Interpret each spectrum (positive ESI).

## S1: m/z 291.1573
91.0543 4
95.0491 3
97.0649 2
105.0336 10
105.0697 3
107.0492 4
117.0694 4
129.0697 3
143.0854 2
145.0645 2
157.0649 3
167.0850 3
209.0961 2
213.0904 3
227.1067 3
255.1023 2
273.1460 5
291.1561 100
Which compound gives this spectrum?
Neutral losses: H2O to 273.1460. Small ions: 91.0543 C7H7+. RT 3.1 min.

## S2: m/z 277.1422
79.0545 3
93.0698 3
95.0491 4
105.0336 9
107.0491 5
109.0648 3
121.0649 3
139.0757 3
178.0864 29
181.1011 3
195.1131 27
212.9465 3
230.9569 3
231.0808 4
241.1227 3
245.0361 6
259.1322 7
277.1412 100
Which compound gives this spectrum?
Best ion formula, uncertain: C16H21O4+. RT 2.7 min.

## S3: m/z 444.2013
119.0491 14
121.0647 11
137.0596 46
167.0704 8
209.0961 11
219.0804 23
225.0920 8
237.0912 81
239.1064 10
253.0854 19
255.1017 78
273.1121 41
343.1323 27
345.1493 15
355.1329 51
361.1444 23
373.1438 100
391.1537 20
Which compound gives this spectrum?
Tentatively OCc1cc(CO)c(O)c(Cc2cc(CO)c(O)c(Cc3cccc(CO)c3O)c2)c1 or a related isomer (C24H26O7, [M+NH4]+). Likely class: Benzene and substituted derivatives. (p = 0.51). RT 3.0 min.
Peak formulas, by exact mass: 391.1537 C24H23O5+ loss of 2 H2O + NH3; 373.1438 C24H21O4+ loss of H9NO3; 361.1444 C23H21O4+ loss of CH9NO3; 355.1329 C24H19O3+ loss of H11NO4; 345.1493 C23H21O3+ loss of CH9NO4; 343.1323 C23H19O3+; 273.1121 C16H17O4+; 255.1017 C16H15O3+; 253.0854 C16H13O3+; 239.1064 C16H15O2+; 237.0912 C16H13O2+; 225.0920 C15H13O2+; 219.0804 C16H11O+; 209.0961 C15H13O+; 167.0704 C9H11O3+; 137.0596 C8H9O2+; 121.0647 C8H9O+; 119.0491 C8H7O+

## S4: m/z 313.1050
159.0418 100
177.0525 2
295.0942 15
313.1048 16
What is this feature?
Likely formula C16H18O5 ([M+Na]+, ion C16H18NaO5+). Another ion of the same compound would help confirm this. (p = 0.84). RT 2.8 min.
Peak formulas, by exact mass: 313.1048 C16H18NaO5+ (precursor); 295.0942 C16H16NaO4+ loss of H2O; 159.0418 C8H8NaO2+

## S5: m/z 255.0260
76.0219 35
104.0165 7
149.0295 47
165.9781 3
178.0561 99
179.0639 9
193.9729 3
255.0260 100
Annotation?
Best ion formula, uncertain: C10H11N2O2S2+. (p = 0.76). RT 2.6 min.
Peak formulas, by exact mass: 255.0260 C10H11N2O2S2+ (precursor); 179.0639 C9H11N2S+ loss of CO2S; 104.0165 C3H6NOS+; 76.0219 C2H6NS+

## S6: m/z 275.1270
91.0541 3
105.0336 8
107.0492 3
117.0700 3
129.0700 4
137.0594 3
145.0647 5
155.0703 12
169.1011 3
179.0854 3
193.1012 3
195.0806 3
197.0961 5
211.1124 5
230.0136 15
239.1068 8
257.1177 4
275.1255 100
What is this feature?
Neutral losses: H2O to 257.1177, 2 H2O to 239.1068, CH2O2 + H2O to 211.1124, C6H10O4 to 129.0700. Small ions: 129.0700 C10H9+, 117.0700 C9H9+. RT 3.1 min.

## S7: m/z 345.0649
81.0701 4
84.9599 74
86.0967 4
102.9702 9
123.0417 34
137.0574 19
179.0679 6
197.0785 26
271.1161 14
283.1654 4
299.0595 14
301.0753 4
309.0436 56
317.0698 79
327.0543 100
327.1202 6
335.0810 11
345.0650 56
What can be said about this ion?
Neutral losses: H2O to 327.0543, CO to 317.0698, 2 H2O to 309.0436, CH2O2 to 299.0595. RT 2.6 min.

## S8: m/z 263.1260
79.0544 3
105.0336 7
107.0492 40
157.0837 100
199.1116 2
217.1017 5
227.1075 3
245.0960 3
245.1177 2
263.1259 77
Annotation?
Best ion formula, uncertain: C13H20NaO4+. (p = 0.59). RT 3.1 min.
Peak formulas, by exact mass: 263.1259 C13H20NaO4+ (precursor); 157.0837 C6H14NaO3+; 107.0492 C7H7O+; 105.0336 C7H5O+

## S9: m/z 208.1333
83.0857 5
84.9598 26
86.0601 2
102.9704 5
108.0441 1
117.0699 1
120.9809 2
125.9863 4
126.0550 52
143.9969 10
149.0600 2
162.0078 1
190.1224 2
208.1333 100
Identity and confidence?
Best ion formula, uncertain: C12H18NO2+. (p = 0.68). RT 2.8 min.
Peak formulas, by exact mass: 208.1333 C12H18NO2+ (precursor); 126.0550 C6H8NO2+ loss of C6H10; 83.0857 C6H11+

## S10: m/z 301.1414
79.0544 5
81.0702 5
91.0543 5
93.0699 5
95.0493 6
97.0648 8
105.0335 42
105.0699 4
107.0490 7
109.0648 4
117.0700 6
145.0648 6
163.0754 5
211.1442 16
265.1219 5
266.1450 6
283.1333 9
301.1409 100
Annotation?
Best ion formula, uncertain: C16H22NaO4+. Another ion of the same compound would help confirm this. (p = 0.71). RT 3.0 min.
Peak formulas, by exact mass: 301.1409 C16H22NaO4+ (precursor); 283.1333 C16H20NaO3+ loss of H2O; 163.0754 C10H11O2+; 145.0648 C10H9O+; 117.0700 C9H9+; 109.0648 C7H9O+; 107.0490 C7H7O+; 105.0699 C8H9+; 105.0335 C7H5O+; 97.0648 C6H9O+; 95.0493 C6H7O+; 93.0699 C7H9+; 91.0543 C7H7+; 81.0702 C6H9+; 79.0544 C6H7+

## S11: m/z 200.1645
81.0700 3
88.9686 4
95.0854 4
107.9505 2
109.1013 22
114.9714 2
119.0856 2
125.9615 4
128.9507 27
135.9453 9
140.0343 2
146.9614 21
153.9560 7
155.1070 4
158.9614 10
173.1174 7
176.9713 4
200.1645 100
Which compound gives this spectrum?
Best ion formula, uncertain: C11H22NO2+. The call may need more than this one scan. RT 3.1 min.

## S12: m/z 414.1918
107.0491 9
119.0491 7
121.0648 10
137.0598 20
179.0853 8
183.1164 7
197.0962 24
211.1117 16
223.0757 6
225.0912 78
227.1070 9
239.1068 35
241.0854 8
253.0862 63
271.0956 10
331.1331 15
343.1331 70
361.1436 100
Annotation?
Tentatively OCc1cc(CO)c(O)c(Cc2cc(Cc3cccc(CO)c3O)ccc2O)c1 or a related isomer (C23H24O6, [M+NH4]+). Likely class: Benzene and substituted derivatives. (p = 0.51). RT 3.1 min.
Peak formulas, by exact mass: 361.1436 C23H21O4+ loss of 2 H2O + NH3; 343.1331 C23H19O3+ loss of H9NO3; 331.1331 C22H19O3+ loss of CH9NO3; 271.0956 C16H15O4+; 253.0862 C16H13O3+; 241.0854 C15H13O3+; 239.1068 C16H15O2+; 227.1070 C15H15O2+; 225.0912 C15H13O2+; 223.0757 C15H11O2+; 211.1117 C15H15O+; 197.0962 C14H13O+; 183.1164 C14H15+; 179.0853 C14H11+; 137.0598 C8H9O2+; 121.0648 C8H9O+; 119.0491 C8H7O+; 107.0491 C7H7O+

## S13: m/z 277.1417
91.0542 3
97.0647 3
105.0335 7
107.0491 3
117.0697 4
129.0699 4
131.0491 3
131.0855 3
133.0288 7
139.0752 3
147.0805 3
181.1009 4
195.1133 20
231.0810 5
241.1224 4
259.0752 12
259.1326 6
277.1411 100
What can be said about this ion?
Best ion formula, uncertain: C16H21O4+. (p = 0.53). RT 2.8 min.
Peak formulas, by exact mass: 277.1411 C16H21O4+ (precursor); 259.1326 C16H19O3+ loss of H2O; 241.1224 C16H17O2+ loss of 2 H2O; 181.1009 C14H13+ loss of C2H8O4; 147.0805 C10H11O+; 139.0752 C8H11O2+; 133.0288 C8H5O2+; 131.0855 C10H11+; 131.0491 C9H7O+; 129.0699 C10H9+; 117.0697 C9H9+; 107.0491 C7H7O+; 105.0335 C7H5O+; 97.0647 C6H9O+; 91.0542 C7H7+

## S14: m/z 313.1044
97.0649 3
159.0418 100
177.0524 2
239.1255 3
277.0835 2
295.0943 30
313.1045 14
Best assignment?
Likely formula C16H18O5 ([M+Na]+, ion C16H18NaO5+). Another ion of the same compound would help confirm this. (p = 0.75). RT 2.7 min.
Peak formulas, by exact mass: 313.1045 C16H18NaO5+ (precursor); 295.0943 C16H16NaO4+ loss of H2O; 159.0418 C8H8NaO2+

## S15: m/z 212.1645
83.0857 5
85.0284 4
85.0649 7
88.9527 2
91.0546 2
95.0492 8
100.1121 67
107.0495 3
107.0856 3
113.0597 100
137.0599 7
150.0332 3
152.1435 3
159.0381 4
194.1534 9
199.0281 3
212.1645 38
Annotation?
Likely formula C12H21NO2 ([M+H]+, ion C12H22NO2+). (p = 0.82). RT 3.2 min.
Peak formulas, by exact mass: 212.1645 C12H22NO2+ (precursor); 194.1534 C12H20NO+ loss of H2O; 113.0597 C6H9O2+ loss of C6H13N; 100.1121 C6H14N+; 95.0492 C6H7O+; 85.0649 C5H9O+; 85.0284 C4H5O2+; 83.0857 C6H11+

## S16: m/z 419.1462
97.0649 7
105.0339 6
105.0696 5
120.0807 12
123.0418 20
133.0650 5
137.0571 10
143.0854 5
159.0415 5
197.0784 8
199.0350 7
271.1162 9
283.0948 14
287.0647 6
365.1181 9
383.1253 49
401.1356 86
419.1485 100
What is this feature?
Neutral losses: H2O to 401.1356, 2 H2O to 383.1253. RT 3.1 min.

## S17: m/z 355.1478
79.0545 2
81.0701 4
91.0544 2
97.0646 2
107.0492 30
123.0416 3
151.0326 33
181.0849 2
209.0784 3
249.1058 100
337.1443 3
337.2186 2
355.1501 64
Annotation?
Likely formula C20H22N2O2S ([M+H]+, ion C20H23N2O2S+). (p = 0.85). RT 3.0 min.
Peak formulas, by exact mass: 355.1501 C20H23N2O2S+ (precursor); 249.1058 C13H17N2OS+; 151.0326 C7H7N2S+; 107.0492 C7H7O+; 81.0701 C6H9+

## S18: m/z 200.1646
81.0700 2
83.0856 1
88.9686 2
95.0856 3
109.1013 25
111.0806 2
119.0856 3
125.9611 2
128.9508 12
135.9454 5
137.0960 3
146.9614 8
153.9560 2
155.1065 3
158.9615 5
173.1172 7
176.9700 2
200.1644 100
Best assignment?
Best ion formula, uncertain: C11H22NO2+. The call may need more than this one scan. RT 2.9 min.

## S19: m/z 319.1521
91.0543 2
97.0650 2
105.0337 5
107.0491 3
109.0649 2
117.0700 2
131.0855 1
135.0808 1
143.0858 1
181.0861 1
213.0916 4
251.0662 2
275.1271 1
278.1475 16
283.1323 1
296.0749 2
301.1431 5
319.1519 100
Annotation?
Neutral losses: H2O to 301.1431. Small ions: 143.0858 C11H11+, 131.0855 C10H11+, 117.0700 C9H9+, 91.0543 C7H7+. Candidate ion formulas, none certain: C16H24NaO5+ (score 0.33, explains 91%). RT 3.0 min.

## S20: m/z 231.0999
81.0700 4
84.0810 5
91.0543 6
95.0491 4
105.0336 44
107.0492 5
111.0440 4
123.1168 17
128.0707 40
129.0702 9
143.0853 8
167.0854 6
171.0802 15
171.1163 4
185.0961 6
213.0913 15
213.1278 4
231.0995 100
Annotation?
Neutral losses: CH2O2 to 185.0961, C2H4O2 to 171.0802, CH2O2 + H2O to 167.0854. Small ions: 129.0702 C10H9+, 123.1168 C9H15+, 91.0543 C7H7+, 84.0810 C5H10N+, 81.0700 C6H9+. RT 2.8 min.

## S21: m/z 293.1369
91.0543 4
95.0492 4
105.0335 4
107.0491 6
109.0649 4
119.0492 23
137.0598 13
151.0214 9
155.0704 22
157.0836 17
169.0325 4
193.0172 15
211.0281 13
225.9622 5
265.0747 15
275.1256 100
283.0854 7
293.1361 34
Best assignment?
Best ion formula, uncertain: C16H21O5+. The call may need more than this one scan. (p = 0.64). RT 2.8 min.
Peak formulas, by exact mass: 293.1361 C16H21O5+ (precursor); 275.1256 C16H19O4+ loss of H2O; 155.0704 C8H11O3+; 137.0598 C8H9O2+; 119.0492 C8H7O+; 107.0491 C7H7O+

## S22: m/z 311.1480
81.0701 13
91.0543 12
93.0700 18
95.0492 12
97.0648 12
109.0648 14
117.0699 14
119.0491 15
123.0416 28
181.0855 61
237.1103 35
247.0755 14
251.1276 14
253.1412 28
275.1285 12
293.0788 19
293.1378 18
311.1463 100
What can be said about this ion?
Best ion formula, uncertain: C16H23O6+. (p = 0.67). RT 2.7 min.
Peak formulas, by exact mass: 311.1463 C16H23O6+ (precursor); 293.1378 C16H21O5+ loss of H2O; 275.1285 C16H19O4+ loss of 2 H2O; 251.1276 C14H19O4+ loss of C2H4O2; 237.1103 C13H17O4+ loss of C3H6O2; 181.0855 C10H13O3+; 119.0491 C8H7O+; 117.0699 C9H9+; 109.0648 C7H9O+; 97.0648 C6H9O+; 95.0492 C6H7O+; 93.0700 C7H9+; 91.0543 C7H7+; 81.0701 C6H9+

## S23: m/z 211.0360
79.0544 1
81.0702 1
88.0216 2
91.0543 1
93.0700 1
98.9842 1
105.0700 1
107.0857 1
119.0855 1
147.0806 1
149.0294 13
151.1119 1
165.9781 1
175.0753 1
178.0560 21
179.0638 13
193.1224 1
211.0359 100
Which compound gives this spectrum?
Best ion formula, uncertain: C9H11N2S2+. (p = 0.84). RT 2.7 min.
Peak formulas, by exact mass: 211.0359 C9H11N2S2+ (precursor); 179.0638 C9H11N2S+ loss of S; 165.9781 C7H4NS2+ loss of C2H7N; 119.0855 C9H11+ loss of N2S2; 107.0857 C8H11+; 105.0700 C8H9+; 93.0700 C7H9+; 91.0543 C7H7+; 88.0216 C3H6NS+; 81.0702 C6H9+

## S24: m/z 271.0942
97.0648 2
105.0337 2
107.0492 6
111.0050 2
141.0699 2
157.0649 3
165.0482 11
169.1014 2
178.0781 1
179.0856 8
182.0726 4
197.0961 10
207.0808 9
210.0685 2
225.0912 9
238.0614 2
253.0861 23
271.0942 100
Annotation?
Likely formula C14H16O4 ([M+Na]+, ion C14H16NaO4+). RT 2.9 min.

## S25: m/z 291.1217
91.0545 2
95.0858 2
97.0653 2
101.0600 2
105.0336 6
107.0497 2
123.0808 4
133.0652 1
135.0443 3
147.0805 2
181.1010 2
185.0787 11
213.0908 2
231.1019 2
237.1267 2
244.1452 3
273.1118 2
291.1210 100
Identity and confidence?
Likely formula C14H20O5 ([M+Na]+, ion C14H20NaO5+). Another ion of the same compound would help confirm this. (p = 0.85). RT 2.5 min.
Peak formulas, by exact mass: 291.1210 C14H20NaO5+ (precursor); 273.1118 C14H18NaO4+ loss of H2O; 231.1019 C14H15O3+ loss of H5NaO2; 213.0908 C14H13O2+ loss of H7NaO3; 185.0787 C7H14NaO4+; 147.0805 C10H11O+; 135.0443 C8H7O2+; 133.0652 C9H9O+; 123.0808 C8H11O+; 107.0497 C7H7O+; 105.0336 C7H5O+; 101.0600 C5H9O2+; 97.0653 C6H9O+; 95.0858 C7H11+; 91.0545 C7H7+

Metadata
Organism: Marinobacter
Acquired on: Q Exactive
Preparation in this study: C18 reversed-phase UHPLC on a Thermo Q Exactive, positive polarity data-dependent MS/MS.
Study: Bacterial inhibitory zone exp 20190118
Keywords: bacteria
Repository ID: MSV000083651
